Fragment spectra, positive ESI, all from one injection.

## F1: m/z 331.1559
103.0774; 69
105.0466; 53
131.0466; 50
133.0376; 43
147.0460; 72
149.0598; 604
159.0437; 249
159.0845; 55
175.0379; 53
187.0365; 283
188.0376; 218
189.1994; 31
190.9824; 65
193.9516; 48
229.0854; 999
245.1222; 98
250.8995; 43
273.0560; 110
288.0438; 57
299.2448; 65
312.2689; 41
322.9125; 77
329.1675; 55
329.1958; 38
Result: Likely formula C19H22O5 ([M+H]+, ion C19H23O5+). A better scan would help confirm this. RT 411 s.
Candidates for C19H22O5 [M+H]+, with the chance of each: 0.18 columbianetin isovalerate, CC(C)CC(=O)OC(C)(C)C1Cc2c(ccc3ccc(=O)oc23)O1 | 0.82 other
Peak formulas, by exact mass: 149.0598 C9H9O2+ | 159.0437 C10H7O2+ | 229.0854 C14H13O3+

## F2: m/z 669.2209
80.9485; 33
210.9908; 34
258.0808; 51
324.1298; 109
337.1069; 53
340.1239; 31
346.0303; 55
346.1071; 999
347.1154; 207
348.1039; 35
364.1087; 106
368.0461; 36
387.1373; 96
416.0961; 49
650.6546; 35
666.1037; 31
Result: Composition C38H34N2NaO8+; not identified further. A better scan would help confirm this. RT 411 s.
Peak formulas, by exact mass: 364.1087 C26H15NNa+ | 416.0961 C27H14NO4+

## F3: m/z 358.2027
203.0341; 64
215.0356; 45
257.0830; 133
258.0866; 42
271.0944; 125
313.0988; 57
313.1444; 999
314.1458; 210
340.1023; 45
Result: Tentative composition C21H28NO4+. A better scan would help confirm this. RT 406 s.
Peak formulas, by exact mass: 203.0341 C11H7O4+ | 215.0356 C12H7O4+ | 257.0830 C15H13O4+ | 313.1444 C19H21O4+

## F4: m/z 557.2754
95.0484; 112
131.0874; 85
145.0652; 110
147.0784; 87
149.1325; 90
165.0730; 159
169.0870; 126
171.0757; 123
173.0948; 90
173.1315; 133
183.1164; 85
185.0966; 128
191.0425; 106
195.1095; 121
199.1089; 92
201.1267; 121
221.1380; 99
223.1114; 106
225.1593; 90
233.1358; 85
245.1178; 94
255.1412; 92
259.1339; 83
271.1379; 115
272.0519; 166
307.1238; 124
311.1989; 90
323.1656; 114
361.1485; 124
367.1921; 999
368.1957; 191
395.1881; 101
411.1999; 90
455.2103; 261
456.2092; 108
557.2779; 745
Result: Composition C31H41O9+; not identified further. A better scan would help confirm this. RT 402 s.
Peak formulas, by exact mass: 95.0484 C6H7O+ | 131.0874 C10H11+ | 145.0652 C10H9O+ | 149.1325 C11H17+ | 169.0870 C9H13O3+ | 183.1164 C14H15+ | 185.0966 C13H13O+ | 201.1267 C14H17O+ | 223.1114 C16H15O+ | 245.1178 C15H17O3+ | 259.1339 C16H19O3+ | 271.1379 C10H23O8+ | 311.1989 C21H27O2+ | 323.1656 C21H23O3+ | 361.1485 C16H25O9+ | 367.1921 C23H27O4+ | 395.1881 C24H27O5+ | 455.2103 C26H31O7+ | 557.2779 precursor

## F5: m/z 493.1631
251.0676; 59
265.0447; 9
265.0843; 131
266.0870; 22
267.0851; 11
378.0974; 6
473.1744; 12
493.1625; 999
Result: Likely formula C29H26O6 ([M+Na]+, ion C29H26NaO6+). Class: Coumarins and derivatives. RT 403 s.
Peak formulas, by exact mass: 251.0676 C14H12NaO3+ | 265.0843 C15H14NaO3+ | 493.1625 precursor

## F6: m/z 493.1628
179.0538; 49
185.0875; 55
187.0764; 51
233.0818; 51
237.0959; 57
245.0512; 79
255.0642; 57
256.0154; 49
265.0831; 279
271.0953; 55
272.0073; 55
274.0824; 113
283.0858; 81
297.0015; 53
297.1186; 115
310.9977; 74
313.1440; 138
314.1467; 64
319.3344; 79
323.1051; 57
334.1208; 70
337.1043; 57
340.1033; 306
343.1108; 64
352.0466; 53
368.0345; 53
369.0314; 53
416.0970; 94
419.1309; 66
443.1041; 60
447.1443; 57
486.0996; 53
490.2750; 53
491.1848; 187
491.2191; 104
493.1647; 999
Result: Tentative composition C29H26NaO6+. A better scan would help confirm this. RT 406 s.

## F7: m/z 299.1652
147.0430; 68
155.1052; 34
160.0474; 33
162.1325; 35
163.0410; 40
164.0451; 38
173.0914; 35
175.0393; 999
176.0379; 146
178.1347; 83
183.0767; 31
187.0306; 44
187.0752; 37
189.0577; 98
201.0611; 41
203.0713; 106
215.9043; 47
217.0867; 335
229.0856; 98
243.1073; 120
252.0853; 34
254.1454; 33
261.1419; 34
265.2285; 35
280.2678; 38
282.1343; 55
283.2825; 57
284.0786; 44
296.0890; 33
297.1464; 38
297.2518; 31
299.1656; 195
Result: Likely formula C19H22O3 ([M+H]+, ion C19H23O3+). A better scan would help confirm this. RT 416 s.
Peak formulas, by exact mass: 175.0393 C10H7O3+ | 203.0713 C12H11O3+ | 217.0867 C13H13O3+ | 229.0856 C14H13O3+ | 299.1656 precursor

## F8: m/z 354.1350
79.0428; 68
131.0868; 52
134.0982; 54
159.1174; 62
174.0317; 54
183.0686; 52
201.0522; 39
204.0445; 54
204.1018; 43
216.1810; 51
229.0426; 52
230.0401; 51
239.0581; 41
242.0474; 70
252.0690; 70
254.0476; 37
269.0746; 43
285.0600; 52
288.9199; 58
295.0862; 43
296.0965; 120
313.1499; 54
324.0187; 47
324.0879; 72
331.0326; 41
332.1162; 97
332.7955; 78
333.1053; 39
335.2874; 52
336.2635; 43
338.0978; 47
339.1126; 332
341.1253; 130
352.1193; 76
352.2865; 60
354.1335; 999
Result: Tentative composition C20H20NO5+. RT 408 s.

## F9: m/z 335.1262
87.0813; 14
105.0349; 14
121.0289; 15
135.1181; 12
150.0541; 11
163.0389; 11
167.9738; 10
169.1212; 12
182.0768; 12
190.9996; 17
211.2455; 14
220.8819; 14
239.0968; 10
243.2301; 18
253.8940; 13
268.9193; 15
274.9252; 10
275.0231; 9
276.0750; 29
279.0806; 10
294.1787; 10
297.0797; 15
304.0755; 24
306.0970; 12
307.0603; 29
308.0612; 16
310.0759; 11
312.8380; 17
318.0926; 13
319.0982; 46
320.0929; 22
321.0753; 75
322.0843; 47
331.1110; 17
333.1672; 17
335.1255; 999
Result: Tentative composition C19H20NaO4+. Another ion of the same compound would help confirm this. RT 408 s.

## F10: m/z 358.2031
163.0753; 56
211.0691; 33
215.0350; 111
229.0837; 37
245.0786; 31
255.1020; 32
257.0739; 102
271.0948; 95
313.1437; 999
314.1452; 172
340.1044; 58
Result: Tentative composition C21H28NO4+. A better scan would help confirm this. RT 405 s.
Peak formulas, by exact mass: 163.0753 C10H11O2+ | 215.0350 C12H7O4+ | 313.1437 C19H21O4+

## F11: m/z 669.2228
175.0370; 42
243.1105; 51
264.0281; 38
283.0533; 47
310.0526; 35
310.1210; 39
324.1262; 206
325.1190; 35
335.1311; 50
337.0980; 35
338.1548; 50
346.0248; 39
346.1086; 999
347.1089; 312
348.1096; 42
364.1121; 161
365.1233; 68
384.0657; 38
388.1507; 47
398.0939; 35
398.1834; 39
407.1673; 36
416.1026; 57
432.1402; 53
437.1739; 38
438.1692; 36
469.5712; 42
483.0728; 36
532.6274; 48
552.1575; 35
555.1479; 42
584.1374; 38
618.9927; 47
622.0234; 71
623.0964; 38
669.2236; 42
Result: Tentative composition C38H34N2NaO8+. A better scan would help confirm this. RT 412 s.
Peak formulas, by exact mass: 243.1105 C12H16N2NaO2+ | 324.1262 C19H18NO4+ | 669.2236 precursor

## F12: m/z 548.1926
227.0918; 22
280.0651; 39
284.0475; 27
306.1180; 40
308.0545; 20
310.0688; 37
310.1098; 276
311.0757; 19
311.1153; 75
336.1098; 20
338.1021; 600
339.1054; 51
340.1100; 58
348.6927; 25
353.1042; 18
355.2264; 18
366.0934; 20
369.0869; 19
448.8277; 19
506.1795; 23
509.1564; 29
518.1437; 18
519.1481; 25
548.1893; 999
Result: Likely formula C30H29NO9 ([M+H]+, ion C30H30NO9+). RT 418 s.
Candidates for C30H29NO9 [M+H]+, with the chance of each: 0.31 COc1cc(C2Oc3ccc4c(=O)c5c(O)cc6c(c5n(C)c4c3OC2CO)C=CC(C)(C)O6)cc(OC)c1O | 0.69 other
Peak formulas, by exact mass: 280.0651 C9H14NO9+ | 306.1180 C12H20NO8+ | 310.1098 C18H16NO4+ | 338.1021 C19H16NO5+ | 548.1893 precursor

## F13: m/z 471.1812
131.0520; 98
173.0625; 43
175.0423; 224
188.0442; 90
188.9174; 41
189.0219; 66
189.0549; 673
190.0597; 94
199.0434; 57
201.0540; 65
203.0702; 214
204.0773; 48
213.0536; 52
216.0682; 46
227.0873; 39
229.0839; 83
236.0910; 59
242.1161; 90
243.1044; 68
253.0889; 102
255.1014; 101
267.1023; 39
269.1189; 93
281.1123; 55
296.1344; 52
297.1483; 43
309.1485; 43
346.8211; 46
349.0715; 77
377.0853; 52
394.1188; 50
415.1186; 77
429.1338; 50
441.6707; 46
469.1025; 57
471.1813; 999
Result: Tentative composition C29H27O6+. A better scan would help confirm this. RT 414 s.
Peak formulas, by exact mass: 189.0549 C11H9O3+ | 201.0540 C12H9O3+ | 203.0702 C12H11O3+ | 213.0536 C13H9O3+ | 227.0873 C18H11+ | 243.1044 C15H15O3+ | 253.0889 C16H13O3+ | 255.1014 C16H15O3+ | 267.1023 C17H15O3+ | 269.1189 C17H17O3+ | 297.1483 C19H21O3+ | 309.1485 C20H21O3+ | 349.0715 C20H13O6+ | 415.1186 C25H19O6+ | 429.1338 C26H21O6+ | 471.1813 precursor

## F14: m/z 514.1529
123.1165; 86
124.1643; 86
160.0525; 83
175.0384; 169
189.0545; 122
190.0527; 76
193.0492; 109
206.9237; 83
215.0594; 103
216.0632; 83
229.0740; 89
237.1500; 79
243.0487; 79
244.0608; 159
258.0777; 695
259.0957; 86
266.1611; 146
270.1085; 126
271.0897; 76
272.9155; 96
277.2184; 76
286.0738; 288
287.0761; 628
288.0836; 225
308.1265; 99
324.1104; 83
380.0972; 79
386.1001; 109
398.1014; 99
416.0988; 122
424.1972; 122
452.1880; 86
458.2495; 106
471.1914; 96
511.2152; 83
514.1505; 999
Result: Likely formula C29H23NO8 ([M+H]+, ion C29H24NO8+). A better scan would help confirm this. RT 410 s.
Candidates for C29H23NO8 [M+H]+, with the chance of each: 0.24 Dioxinoacrimarine A, COc1cc(O)c2c(=O)c3ccc4c(c3n(C)c2c1)OCC(C)(C=Cc1c(O)ccc2ccc(=O)oc12)O4 | 0.76 other
Peak formulas, by exact mass: 175.0384 C10H7O3+ | 189.0545 C11H9O3+ | 193.0492 C10H9O4+ | 243.0487 C10H11O7+ | 244.0608 C13H10NO4+ | 258.0777 C14H12NO4+ | 259.0957 C15H15O4+ | 286.0738 C15H12NO5+ | 287.0761 C12H15O8+ | 398.1014 C24H16NO5+ | 514.1505 precursor

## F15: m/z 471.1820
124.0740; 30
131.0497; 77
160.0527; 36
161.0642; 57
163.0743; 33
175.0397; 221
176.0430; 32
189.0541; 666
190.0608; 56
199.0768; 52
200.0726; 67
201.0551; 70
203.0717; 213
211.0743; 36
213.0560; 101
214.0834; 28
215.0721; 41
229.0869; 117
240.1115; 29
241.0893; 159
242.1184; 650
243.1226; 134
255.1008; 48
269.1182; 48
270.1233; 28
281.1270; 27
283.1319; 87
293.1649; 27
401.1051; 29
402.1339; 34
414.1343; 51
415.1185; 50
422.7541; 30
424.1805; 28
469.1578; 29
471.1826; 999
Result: Likely formula C29H26O6 ([M+H]+, ion C29H27O6+). RT 416 s.
Peak formulas, by exact mass: 131.0497 C9H7O+ | 175.0397 C10H7O3+ | 189.0541 C11H9O3+ | 199.0768 C13H11O2+ | 201.0551 C12H9O3+ | 203.0717 C12H11O3+ | 211.0743 C14H11O2+ | 213.0560 C13H9O3+ | 215.0721 C13H11O3+ | 229.0869 C14H13O3+ | 255.1008 C16H15O3+ | 269.1182 C17H17O3+ | 283.1319 C18H19O3+ | 401.1051 C24H17O6+ | 415.1185 C25H19O6+ | 471.1826 precursor

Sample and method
Species: Citrus sinensis
MS platform: maXis 4G
Preparation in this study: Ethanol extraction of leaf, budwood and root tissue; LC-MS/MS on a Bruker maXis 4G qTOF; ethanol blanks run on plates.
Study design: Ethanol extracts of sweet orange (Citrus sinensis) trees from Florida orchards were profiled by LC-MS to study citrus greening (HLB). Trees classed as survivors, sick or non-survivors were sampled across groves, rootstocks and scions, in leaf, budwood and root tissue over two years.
This injection: extract: ethanol; disease rating: 2; material: Roots; setting: orchard grove; genotype: rootstock 897 (Cleo x Flying Dragon Trifoliate); strain: Ruby Red scion; health: Survivor
Dataset: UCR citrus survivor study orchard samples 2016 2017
